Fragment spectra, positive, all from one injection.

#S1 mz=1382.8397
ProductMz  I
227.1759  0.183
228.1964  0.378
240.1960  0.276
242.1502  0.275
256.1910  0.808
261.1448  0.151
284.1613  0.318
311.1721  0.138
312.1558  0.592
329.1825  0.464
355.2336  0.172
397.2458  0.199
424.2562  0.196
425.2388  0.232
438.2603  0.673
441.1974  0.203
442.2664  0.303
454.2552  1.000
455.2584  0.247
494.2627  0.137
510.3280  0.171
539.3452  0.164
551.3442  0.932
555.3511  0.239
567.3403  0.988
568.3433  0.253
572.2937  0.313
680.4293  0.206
Not annotated. Eluted at 477 s.

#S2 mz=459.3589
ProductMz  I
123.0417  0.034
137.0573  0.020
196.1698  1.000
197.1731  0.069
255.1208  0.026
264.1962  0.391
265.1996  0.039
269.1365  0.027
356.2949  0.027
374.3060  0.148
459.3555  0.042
Ion formula probably C28H47N2O3+. (p = 0.79). Eluted at 491 s.
Peak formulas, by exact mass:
  459.3555: C28H47N2O3+ (precursor)
  374.3060: C24H40NO2+ loss of C4H7NO
  264.1962: C16H26NO2+
  196.1698: C12H22NO+

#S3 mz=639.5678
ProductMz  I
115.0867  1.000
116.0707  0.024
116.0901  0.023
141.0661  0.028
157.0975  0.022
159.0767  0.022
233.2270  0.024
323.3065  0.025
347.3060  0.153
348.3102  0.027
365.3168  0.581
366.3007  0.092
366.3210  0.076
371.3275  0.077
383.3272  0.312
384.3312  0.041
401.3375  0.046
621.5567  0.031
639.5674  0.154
Tentatively CCCCCCCCCCCCCC(=O)OC(CCCCCCCCCC)CCCCCCCC(=O)NC(CCCN)C(=O)O or a related isomer (C38H74N2O5, [M+H]+). Class: Carboxylic acids and derivatives. (p = 0.52). Eluted at 493 s.
Peak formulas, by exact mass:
  639.5674: C38H75N2O5+ (precursor)
  401.3375: C22H45N2O4+
  383.3272: C22H43N2O3+
  371.3275: C21H43N2O3+
  366.3007: C22H40NO3+
  365.3168: C22H41N2O2+
  347.3060: C22H39N2O+
  115.0867: C5H11N2O+

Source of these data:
Source: Pseudomonas sp. GM24
Mass spectrometer: Q Exactive
Preparation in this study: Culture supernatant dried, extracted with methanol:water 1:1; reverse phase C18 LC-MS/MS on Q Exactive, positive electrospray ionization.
Extract: methanol-water (1:1)
Strain: Pseudomonas sp. GM24
Material: culture supernatant
Medium: R2A
Method: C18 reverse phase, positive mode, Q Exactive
Study: Populus trees 153 microbial isolates
